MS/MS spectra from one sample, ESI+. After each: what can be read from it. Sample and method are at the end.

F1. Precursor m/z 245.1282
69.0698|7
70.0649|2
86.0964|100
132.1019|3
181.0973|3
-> Tentatively cyclo(L-Phe-D-Pro), O=C1NC(Cc2ccccc2)C(=O)N2CCCC12 or a related isomer (C14H16N2O2, [M+H]+). The spectrum may be mixed. Retention 67 s. CE 50.
Structure candidates for C14H16N2O2 [M+H]+, most likely first: cyclo(L-Phe-D-Pro), O=C1NC(Cc2ccccc2)C(=O)N2CCCC12 44%; other 56%
Fragment ions: 69.0698 C5H9+ (C9H8N2O2 lost); 86.0964 C5H12N+ (C9H5NO2 lost)

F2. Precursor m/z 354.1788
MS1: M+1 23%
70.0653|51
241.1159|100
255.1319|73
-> Ion formula C15H29KN3O4+; adduct and structure open. This ion alone may not settle the call. Retention 66 s. CE 50.

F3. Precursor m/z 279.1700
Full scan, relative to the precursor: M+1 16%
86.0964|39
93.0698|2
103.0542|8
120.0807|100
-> Tentatively H-Phe-Leu-OH, CC(C)CC(NC(=O)C(N)Cc1ccccc1)C(=O)O or a related isomer (C15H22N2O3, [M+H]+). Retention 68 s. CE 50.
Fragment ions: 86.0964 C5H12N+ (C10H11NO3 lost); 103.0542 C8H7+ (C7H16N2O3 lost); 120.0807 C8H10N+ (C7H13NO3 lost)

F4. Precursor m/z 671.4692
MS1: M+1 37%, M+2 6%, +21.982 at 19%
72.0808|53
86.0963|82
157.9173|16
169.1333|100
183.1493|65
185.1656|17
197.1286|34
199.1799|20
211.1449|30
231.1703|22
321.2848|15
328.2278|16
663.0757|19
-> Small ions: 169.1333 C9H17N2O+, 86.0963 C5H12N+, 72.0808 C4H10N+. Possible markers: 86.0963 (leucine or isoleucine immonium). Retention 67 s. CE 50.

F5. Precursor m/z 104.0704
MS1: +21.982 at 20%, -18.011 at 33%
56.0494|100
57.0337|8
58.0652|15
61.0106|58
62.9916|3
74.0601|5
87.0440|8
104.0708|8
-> Ion C4H10NO2+, likely [M+H]+ of C4H9NO2; structure open. Retention 67 s. CE 50.
Structure candidates for C4H9NO2 [M+H]+, most likely first: (3-aminooxetan-3-yl)methanol, NC1(CO)COC1 11%; other 89%
Fragment ions: 56.0494 C3H6N+ (CH4O2 lost); 57.0337 C3H5O+ (CH5NO lost); 58.0652 C3H8N+ (CH2O2 lost); 74.0601 C3H8NO+ (CH2O lost); 87.0440 C4H7O2+ (NH3 lost); 104.0708 C4H10NO2+ precursor

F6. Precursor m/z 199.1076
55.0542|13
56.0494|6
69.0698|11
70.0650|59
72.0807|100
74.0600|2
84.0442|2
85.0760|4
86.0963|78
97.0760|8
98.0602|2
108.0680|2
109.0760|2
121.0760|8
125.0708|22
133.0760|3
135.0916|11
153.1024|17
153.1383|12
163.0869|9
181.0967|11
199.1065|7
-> Ion C9H15N2O3+, likely [M+H]+ of C9H14N2O3; structure open. The spectrum may be mixed. Retention 68 s. CE 50.
Fragment ions: 55.0542 C4H7+ (C5H8N2O3 lost); 56.0494 C3H6N+ (C6H9NO3 lost); 69.0698 C5H9+ (C4H6N2O3 lost); 70.0650 C4H8N+ (C5H7NO3 lost); 72.0807 C4H10N+ (C5H5NO3 lost); 85.0760 C4H9N2+ (C5H6O3 lost); 86.0963 C5H12N+ (C4H3NO3 lost); 97.0760 C5H9N2+ (C4H6O3 lost); 121.0760 C7H9N2+ (C2H6O3 lost); 125.0708 C6H9N2O+ (C3H6O2 lost); 135.0916 C8H11N2+ (CH2O2 + H2O lost); 153.1024 C8H13N2O+ (CH2O2 lost); 163.0869 C9H11N2O+ (2 H2O lost); 181.0967 C9H13N2O2+ (H2O lost); 199.1065 C9H15N2O3+ precursor

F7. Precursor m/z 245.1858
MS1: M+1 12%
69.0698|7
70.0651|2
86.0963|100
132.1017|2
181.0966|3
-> Tentatively H-Leu-Ile-OH, CCC(C)C(NC(=O)C(N)CC(C)C)C(=O)O or a related isomer (C12H24N2O3, [M+H]+). Retention 66 s. CE 50.
Fragment ions: 69.0698 C5H9+ (C7H16N2O3 lost); 86.0963 C5H12N+ (C7H13NO3 lost)

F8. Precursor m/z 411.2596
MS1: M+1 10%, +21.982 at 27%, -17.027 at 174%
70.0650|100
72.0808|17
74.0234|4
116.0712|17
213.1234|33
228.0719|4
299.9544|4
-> Tentatively CC(C)C(N)C(=O)NC(C(=O)N1CCCC1C(=O)N1CCCC1C(=O)O)C(C)C or a related isomer (C20H34N4O5, [M+H]+). Retention 67 s. CE 50.
Structure candidates for C20H34N4O5 [M+H]+, most likely first: CC(C)C(N)C(=O)NC(C(=O)N1CCCC1C(=O)N1CCCC1C(=O)O)C(C)C 48%; other 52%
Fragment ions: 70.0650 C4H8N+; 72.0808 C4H10N+; 74.0234 C2H4NO2+; 116.0712 C5H10NO2+; 213.1234 C10H17N2O3+ (C10H18N2O2 lost)

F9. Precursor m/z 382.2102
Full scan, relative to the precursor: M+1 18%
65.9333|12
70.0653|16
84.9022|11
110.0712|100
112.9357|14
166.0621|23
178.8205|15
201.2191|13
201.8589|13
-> Tentatively Leu-Ile-Val, CCC(C)C(NC(=O)C(N)CC(C)C)C(=O)NC(C(=O)O)C(C)C or a related isomer (C17H33N3O4, [M+K]+). This ion alone may not settle the call. Retention 65 s. CE 50.
Fragment ions: 70.0653 C4H8N+; 110.0712 C5H8N3+; 166.0621 C7H13KNO+

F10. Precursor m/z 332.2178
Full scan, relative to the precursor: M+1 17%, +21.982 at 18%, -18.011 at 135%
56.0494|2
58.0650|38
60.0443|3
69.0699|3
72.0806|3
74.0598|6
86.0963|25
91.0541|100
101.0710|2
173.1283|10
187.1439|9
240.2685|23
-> Ion C15H30N3O5+, likely [M+H]+ of C15H29N3O5; structure open. Likely class: Carboxylic acids and derivatives. This scan alone may not settle the call. Retention 69 s. CE 50.
Fragment ions: 58.0650 C3H8N+; 74.0598 C3H8NO+; 86.0963 C5H12N+; 91.0541 C7H7+; 173.1283 C8H17N2O2+ (C7H13NO3 lost); 187.1439 C9H19N2O2+ (C6H11NO3 lost)

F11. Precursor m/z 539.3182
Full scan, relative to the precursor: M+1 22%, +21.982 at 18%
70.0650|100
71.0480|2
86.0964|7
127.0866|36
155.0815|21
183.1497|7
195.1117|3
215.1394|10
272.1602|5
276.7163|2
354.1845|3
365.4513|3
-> Tentatively CCC(C)C(NC(=O)C1CCCN1C(=O)CN)C(=O)NCC(=O)N1CCCC1C(=O)NC(C(=O)O)C(C)C or a related isomer (C25H42N6O7, [M+H]+). Likely class: Polypeptides. Retention 66 s. CE 50.
Structure candidates for C25H42N6O7 [M+H]+, most likely first: CCC(C)C(NC(=O)C1CCCN1C(=O)CN)C(=O)NCC(=O)N1CCCC1C(=O)NC(C(=O)O)C(C)C 18%; CC(C)CC(NC(=O)C1CCCN1C(=O)CN)C(=O)NCC(=O)N1CCCC1C(=O)NC(C(=O)O)C(C)C (in silico) 5%; other 77%
Fragment ions: 70.0650 C4H8N+; 86.0964 C5H12N+; 127.0866 C6H11N2O+; 155.0815 C7H11N2O2+; 183.1497 C10H19N2O+; 215.1394 C10H19N2O3+; 272.1602 C12H22N3O4+

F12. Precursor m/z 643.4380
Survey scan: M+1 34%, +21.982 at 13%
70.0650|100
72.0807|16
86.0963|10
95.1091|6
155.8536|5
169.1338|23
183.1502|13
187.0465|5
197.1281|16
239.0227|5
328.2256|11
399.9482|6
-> Best ion formula, uncertain: C31H59N6O8+. Retention 68 s. CE 50.
Fragment ions: 70.0650 C4H8N+; 72.0807 C4H10N+; 86.0963 C5H12N+; 169.1338 C9H17N2O+; 187.0465 C5H7N4O4+; 197.1281 C10H17N2O2+; 328.2256 C19H28N4O+•

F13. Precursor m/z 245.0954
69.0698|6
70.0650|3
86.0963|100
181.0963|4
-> Ion C10H17N2O3S+, likely [M+H]+ of C10H16N2O3S; structure open. The spectrum may be mixed. Retention 69 s. CE 50.
Structure candidates for C10H16N2O3S [M+H]+, most likely first: Cyclo(L-Pro-OMet), C[S+]([O-])CCC1NC(=O)C2CCCN2C1=O 15%; other 85%
Fragment ions: 69.0698 C5H9+ (C5H8N2O3S lost); 86.0963 C5H12N+ (C5H5NO3S lost)

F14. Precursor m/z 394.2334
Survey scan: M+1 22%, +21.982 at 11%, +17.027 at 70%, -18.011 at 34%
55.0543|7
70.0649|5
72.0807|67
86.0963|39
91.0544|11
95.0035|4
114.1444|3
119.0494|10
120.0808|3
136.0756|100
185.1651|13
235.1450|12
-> Tentatively Tyr-Val-Leu, CC(C)CC(NC(=O)C(NC(=O)C(N)Cc1ccc(O)cc1)C(C)C)C(=O)O or a related isomer (C20H31N3O5, [M+H]+). Retention 68 s. CE 50.
Structure candidates for C20H31N3O5 [M+H]+, most likely first: Tyr-Val-Leu, CC(C)CC(NC(=O)C(NC(=O)C(N)Cc1ccc(O)cc1)C(C)C)C(=O)O 25%; Tyr-Val-Ile, CCC(C)C(NC(=O)C(NC(=O)C(N)Cc1ccc(O)cc1)C(C)C)C(=O)O 7%; other 68%
Fragment ions: 55.0543 C4H7+; 70.0649 C4H8N+; 72.0807 C4H10N+; 86.0963 C5H12N+; 91.0544 C7H7+; 119.0494 C8H7O+; 136.0756 C8H10NO+; 185.1651 C10H21N2O+

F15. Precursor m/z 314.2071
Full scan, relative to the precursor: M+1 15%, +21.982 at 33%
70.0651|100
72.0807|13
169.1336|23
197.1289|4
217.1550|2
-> Tentatively Pro-Val-Val, CC(C)C(NC(=O)C(NC(=O)C1CCCN1)C(C)C)C(=O)O or a related isomer (C15H27N3O4, [M+H]+). Retention 69 s. CE 50.
Structure candidates for C15H27N3O4 [M+H]+, most likely first: Pro-Val-Val, CC(C)C(NC(=O)C(NC(=O)C1CCCN1)C(C)C)C(=O)O 67%; other 33%
Fragment ions: 70.0651 C4H8N+; 72.0807 C4H10N+; 169.1336 C9H17N2O+ (C6H11NO3 lost)

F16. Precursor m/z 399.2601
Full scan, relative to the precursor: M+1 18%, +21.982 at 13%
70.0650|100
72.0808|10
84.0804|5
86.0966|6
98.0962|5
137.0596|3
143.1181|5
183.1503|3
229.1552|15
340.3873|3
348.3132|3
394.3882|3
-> Tentatively CCC(C)C(NC(=O)C1CCCN1C(=O)C(NC(=O)C(C)N)C(C)C)C(=O)O or a related isomer (C19H34N4O5, [M+H]+). Retention 65 s. CE 50.
Structure candidates for C19H34N4O5 [M+H]+, most likely first: CCC(C)C(NC(=O)C1CCCN1C(=O)C(NC(=O)C(C)N)C(C)C)C(=O)O 19%; CC(C)CC(NC(=O)C1CCCN1C(=O)C(NC(=O)C(C)N)C(C)C)C(=O)O (in silico) 3%; other 78%
Fragment ions: 70.0650 C4H8N+; 72.0808 C4H10N+; 84.0804 C5H10N+; 86.0966 C5H12N+; 98.0962 C6H12N+; 143.1181 C7H15N2O+; 229.1552 C11H21N2O3+ (C8H14N2O2 lost)

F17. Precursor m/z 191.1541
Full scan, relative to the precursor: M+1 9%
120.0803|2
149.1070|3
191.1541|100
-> Ion C12H19N2+, likely [M+H]+ of C12H18N2; structure open. Retention 65 s. CE 50.
Fragment ions: 120.0803 C8H10N+ (C4H9N lost); 149.1070 C9H13N2+ (C3H6 lost); 191.1541 C12H19N2+ precursor

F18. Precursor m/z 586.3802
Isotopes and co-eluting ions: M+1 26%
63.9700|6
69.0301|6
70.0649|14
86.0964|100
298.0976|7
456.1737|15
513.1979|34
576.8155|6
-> Small ions: 86.0964 C5H12N+, 70.0649 C4H8N+. Possible markers: 86.0964 (leucine or isoleucine immonium). Retention 66 s. CE 50.

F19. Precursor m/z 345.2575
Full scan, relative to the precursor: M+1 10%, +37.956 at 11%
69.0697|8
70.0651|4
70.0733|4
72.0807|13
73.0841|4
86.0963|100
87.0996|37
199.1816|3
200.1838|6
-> Tentatively Leu-Ile-Val, CCC(C)C(NC(=O)C(N)CC(C)C)C(=O)NC(C(=O)O)C(C)C or a related isomer (C17H33N3O4, [M+H]+). The selected precursor is its M+1 isotope peak. Retention 69 s. CE 50.

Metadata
Source: Escherichia coli
Acquired on: Thermo Orbitrap Exploris 240
Sample: material: culture supernatant; time: 4 h; strain: clinical isolate; dose: 4x MIC
Study: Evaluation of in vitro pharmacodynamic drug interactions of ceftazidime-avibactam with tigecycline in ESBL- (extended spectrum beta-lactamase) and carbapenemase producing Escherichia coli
